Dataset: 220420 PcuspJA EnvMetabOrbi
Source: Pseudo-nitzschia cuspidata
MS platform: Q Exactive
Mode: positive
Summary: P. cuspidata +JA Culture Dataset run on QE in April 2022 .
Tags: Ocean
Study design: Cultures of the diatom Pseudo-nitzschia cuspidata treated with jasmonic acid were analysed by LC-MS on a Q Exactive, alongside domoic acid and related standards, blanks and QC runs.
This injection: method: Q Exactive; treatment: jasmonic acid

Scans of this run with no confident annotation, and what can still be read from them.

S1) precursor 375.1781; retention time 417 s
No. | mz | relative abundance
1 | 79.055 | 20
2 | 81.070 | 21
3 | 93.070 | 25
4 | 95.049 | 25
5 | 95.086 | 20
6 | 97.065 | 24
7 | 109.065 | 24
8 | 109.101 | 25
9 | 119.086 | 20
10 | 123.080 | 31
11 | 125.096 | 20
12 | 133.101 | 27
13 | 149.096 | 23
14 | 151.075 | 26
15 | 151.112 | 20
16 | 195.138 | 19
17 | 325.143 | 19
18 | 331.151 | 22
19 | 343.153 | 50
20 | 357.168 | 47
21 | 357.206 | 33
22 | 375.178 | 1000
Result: Peaks explained: 357.168 C19H26NaO5+, 343.153 C18H24NaO5+, 151.075 C9H11O2+, 95.049 C6H7O+. Best ion formula, uncertain: C19H28NaO6+. (p = 0.81)

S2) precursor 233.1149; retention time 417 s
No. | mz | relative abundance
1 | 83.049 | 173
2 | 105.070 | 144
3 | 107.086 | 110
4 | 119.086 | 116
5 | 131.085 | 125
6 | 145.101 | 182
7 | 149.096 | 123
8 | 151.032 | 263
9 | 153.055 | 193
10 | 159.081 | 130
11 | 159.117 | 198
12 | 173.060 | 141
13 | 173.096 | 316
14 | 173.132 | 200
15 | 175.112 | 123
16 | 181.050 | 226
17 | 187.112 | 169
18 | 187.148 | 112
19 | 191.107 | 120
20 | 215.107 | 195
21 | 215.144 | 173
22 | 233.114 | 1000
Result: Ion C12H18NaO3+, likely [M+Na]+ of C12H18O3; structure open. Another ion of the same compound would help confirm this. (p = 0.80)

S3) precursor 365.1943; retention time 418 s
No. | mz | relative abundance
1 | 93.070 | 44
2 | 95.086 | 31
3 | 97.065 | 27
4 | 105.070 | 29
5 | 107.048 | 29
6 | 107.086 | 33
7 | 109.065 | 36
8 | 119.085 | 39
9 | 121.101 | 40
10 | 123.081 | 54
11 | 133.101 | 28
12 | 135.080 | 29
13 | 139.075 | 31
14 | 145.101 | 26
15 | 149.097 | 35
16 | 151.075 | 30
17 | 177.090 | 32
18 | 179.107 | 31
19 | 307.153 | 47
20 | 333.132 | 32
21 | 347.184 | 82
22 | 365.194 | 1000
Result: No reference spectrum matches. Formula candidates: C18H30NaO6+, score 0.08. Neutral losses: H2O to 347.184. Small ions: 149.097 C10H13O+, 135.080 C9H11O+, 119.085 C9H11+, 109.065 C7H9O+, 107.086 C8H11+, 105.070 C8H9+, 95.086 C7H11+, 93.070 C7H9+.
